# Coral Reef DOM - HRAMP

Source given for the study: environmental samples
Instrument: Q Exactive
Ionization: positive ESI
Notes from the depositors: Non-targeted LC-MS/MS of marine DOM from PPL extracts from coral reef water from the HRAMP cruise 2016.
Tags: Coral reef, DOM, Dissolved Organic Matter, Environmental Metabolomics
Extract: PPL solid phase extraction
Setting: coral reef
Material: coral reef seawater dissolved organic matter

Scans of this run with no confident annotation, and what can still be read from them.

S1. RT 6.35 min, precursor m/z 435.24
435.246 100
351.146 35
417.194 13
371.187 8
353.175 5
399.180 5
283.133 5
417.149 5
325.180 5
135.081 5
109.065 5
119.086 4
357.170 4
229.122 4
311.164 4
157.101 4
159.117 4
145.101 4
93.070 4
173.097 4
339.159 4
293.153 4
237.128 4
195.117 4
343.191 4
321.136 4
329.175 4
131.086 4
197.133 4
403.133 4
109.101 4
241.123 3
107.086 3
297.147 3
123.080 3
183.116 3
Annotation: Low-mass fragments fit 159.117 C12H15+, 157.101 C12H13+, 145.101 C11H13+, 135.081 C9H11O+, 131.086 C10H11+, 123.080 C8H11O+, 119.086 C9H11+, 109.101 C8H13+, 109.065 C7H9O+, 107.086 C8H11+, 93.070 C7H9+.

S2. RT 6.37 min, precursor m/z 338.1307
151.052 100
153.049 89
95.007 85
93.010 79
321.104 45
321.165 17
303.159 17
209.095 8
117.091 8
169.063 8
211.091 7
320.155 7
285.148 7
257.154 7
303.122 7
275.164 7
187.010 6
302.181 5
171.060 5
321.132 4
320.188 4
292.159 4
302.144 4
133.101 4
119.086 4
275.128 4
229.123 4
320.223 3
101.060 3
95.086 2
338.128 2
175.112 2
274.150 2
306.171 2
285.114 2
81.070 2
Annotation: Low-mass fragments fit 117.091 C6H13O2+.

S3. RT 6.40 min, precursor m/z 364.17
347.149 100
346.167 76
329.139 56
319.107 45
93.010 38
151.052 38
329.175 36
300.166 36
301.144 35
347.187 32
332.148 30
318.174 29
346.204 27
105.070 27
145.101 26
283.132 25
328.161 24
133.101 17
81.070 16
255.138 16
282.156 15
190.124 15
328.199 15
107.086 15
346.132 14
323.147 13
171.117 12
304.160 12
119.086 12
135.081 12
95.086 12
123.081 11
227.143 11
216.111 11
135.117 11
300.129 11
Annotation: Low-mass fragments fit 171.117 C13H15+, 145.101 C11H13+, 135.117 C10H15+, 135.081 C9H11O+, 133.101 C10H13+, 123.081 C8H11O+, 119.086 C9H11+, 107.086 C8H11+, 105.070 C8H9+, 95.086 C7H11+, 81.070 C6H9+.

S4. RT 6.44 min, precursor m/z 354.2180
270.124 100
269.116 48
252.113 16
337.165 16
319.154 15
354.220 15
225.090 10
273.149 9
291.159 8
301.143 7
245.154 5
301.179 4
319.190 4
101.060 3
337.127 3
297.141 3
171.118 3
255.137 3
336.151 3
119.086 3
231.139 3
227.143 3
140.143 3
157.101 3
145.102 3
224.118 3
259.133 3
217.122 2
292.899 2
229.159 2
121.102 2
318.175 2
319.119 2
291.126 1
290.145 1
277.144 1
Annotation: Unassigned.

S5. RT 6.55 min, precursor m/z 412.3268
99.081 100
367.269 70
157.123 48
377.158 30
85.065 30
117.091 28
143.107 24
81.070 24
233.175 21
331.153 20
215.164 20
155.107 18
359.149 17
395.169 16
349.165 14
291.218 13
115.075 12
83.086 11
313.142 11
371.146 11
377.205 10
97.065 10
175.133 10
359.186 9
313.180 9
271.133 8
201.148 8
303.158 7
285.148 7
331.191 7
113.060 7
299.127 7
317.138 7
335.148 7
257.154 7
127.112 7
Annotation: Low-mass fragments fit 157.123 C9H17O2+, 155.107 C9H15O2+, 143.107 C8H15O2+, 127.112 C8H15O+, 117.091 C6H13O2+, 115.075 C6H11O2+, 113.060 C6H9O2+, 99.081 C6H11O+, 97.065 C6H9O+, 85.065 C5H9O+, 83.086 C6H11+, 81.070 C6H9+.

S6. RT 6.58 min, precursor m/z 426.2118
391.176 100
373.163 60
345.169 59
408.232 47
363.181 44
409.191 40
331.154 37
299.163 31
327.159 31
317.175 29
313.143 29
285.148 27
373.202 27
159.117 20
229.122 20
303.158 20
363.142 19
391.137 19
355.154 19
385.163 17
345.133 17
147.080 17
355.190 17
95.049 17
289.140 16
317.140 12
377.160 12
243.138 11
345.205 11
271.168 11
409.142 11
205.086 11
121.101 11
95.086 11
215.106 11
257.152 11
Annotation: Low-mass fragments fit 159.117 C12H15+, 121.101 C9H13+, 95.086 C7H11+, 95.049 C6H7O+.

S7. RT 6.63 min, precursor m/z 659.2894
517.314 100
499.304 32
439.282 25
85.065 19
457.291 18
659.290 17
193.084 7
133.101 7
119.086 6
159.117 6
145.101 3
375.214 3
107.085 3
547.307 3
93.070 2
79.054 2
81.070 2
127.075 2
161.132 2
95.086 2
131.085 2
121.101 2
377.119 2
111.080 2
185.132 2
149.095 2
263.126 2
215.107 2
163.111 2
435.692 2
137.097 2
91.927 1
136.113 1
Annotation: Low-mass fragments fit 159.117 C12H15+, 133.101 C10H13+, 119.086 C9H11+, 85.065 C5H9O+.

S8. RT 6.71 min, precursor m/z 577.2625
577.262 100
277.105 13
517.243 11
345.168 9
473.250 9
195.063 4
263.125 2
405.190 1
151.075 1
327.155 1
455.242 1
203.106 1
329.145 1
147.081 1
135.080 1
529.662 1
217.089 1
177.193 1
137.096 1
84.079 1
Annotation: Low-mass fragments fit 137.096 C9H13O+.

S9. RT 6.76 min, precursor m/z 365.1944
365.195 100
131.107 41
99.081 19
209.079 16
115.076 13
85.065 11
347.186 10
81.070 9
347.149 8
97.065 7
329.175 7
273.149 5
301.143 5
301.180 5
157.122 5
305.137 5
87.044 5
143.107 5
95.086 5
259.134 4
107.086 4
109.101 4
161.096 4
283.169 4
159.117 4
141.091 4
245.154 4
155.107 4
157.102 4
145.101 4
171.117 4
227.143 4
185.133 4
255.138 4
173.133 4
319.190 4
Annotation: Low-mass fragments fit 173.133 C13H17+, 171.117 C13H15+, 159.117 C12H15+, 157.122 C9H17O2+, 157.102 C12H13+, 155.107 C9H15O2+, 145.101 C11H13+, 143.107 C8H15O2+, 141.091 C8H13O2+, 131.107 C7H15O2+, 115.076 C6H11O2+, 109.101 C8H13+, 107.086 C8H11+, 99.081 C6H11O+, 97.065 C6H9O+, 95.086 C7H11+, 87.044 C4H7O2+, 85.065 C5H9O+, 81.070 C6H9+.

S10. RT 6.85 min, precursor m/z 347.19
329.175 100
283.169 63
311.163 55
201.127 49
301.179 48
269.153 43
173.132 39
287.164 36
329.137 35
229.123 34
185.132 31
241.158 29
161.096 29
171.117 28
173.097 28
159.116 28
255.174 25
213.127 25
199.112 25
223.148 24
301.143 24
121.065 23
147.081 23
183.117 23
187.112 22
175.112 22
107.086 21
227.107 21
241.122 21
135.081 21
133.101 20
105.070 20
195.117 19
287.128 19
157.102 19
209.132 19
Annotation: Likely calcium adduct ion: CaC16H34NO2Cl+. (p = 0.61)

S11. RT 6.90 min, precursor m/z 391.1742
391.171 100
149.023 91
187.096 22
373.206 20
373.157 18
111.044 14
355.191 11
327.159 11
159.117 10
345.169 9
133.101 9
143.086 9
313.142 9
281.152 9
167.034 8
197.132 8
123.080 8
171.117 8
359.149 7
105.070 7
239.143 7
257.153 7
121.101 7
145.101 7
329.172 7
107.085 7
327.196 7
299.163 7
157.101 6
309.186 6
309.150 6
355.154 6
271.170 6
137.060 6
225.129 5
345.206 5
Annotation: Low-mass fragments fit 171.117 C13H15+, 159.117 C12H15+, 157.101 C12H13+, 145.101 C11H13+, 143.086 C11H11+, 133.101 C10H13+, 123.080 C8H11O+, 121.101 C9H13+, 111.044 C6H7O2+, 107.085 C8H11+, 105.070 C8H9+.

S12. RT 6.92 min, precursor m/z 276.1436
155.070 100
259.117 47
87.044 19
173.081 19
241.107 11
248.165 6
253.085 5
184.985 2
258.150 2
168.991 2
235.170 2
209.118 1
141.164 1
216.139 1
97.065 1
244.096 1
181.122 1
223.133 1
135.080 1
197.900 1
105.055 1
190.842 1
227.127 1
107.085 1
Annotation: Low-mass fragments fit 155.070 C8H11O3+, 87.044 C4H7O2+.

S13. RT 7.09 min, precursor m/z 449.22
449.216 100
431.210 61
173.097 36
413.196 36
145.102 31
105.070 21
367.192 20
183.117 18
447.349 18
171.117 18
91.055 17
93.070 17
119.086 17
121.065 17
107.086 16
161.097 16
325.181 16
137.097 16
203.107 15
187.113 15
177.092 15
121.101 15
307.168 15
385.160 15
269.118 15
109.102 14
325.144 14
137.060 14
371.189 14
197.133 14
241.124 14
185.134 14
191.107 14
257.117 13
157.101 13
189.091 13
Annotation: Low-mass fragments fit 171.117 C13H15+, 157.101 C12H13+, 145.102 C11H13+, 137.097 C9H13O+, 137.060 C8H9O2+, 121.101 C9H13+, 121.065 C8H9O+, 119.086 C9H11+, 109.102 C8H13+, 107.086 C8H11+, 105.070 C8H9+, 93.070 C7H9+, 91.055 C7H7+. Often a marker: 91.055 (benzyl or tropylium); isomers are possible.

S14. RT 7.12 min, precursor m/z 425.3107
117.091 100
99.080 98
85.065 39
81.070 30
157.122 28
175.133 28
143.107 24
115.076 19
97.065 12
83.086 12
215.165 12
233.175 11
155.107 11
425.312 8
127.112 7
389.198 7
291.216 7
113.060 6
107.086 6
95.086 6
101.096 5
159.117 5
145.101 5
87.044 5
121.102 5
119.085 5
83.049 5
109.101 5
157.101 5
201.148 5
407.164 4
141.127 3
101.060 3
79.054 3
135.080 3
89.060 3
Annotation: Low-mass fragments fit 159.117 C12H15+, 157.122 C9H17O2+, 155.107 C9H15O2+, 145.101 C11H13+, 143.107 C8H15O2+, 127.112 C8H15O+, 121.102 C9H13+, 119.085 C9H11+, 117.091 C6H13O2+, 115.076 C6H11O2+, 113.060 C6H9O2+, 107.086 C8H11+, 101.096 C6H13O+, 99.080 C6H11O+, 97.065 C6H9O+, 95.086 C7H11+, 87.044 C4H7O2+, 85.065 C5H9O+, 83.086 C6H11+, 81.070 C6H9+.

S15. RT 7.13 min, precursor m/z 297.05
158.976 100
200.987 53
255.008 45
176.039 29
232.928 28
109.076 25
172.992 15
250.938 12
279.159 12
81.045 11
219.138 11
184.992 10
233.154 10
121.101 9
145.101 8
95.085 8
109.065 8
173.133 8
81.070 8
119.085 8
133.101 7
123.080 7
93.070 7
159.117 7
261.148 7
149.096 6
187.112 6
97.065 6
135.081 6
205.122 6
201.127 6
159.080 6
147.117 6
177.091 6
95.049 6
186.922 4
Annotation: Low-mass fragments fit 109.076 C6H9N2+, 95.085 C7H11+, 95.049 C6H7O+, 93.070 C7H9+, 81.070 C6H9+, 81.045 C4H5N2+.

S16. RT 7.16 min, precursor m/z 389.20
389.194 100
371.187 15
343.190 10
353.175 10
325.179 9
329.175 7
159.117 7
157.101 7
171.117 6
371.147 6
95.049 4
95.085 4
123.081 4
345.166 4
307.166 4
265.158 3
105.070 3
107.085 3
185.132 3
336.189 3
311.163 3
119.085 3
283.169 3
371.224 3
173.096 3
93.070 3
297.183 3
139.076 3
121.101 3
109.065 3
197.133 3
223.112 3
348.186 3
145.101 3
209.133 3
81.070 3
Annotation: Likely metal adduct ion. (p = 0.61)
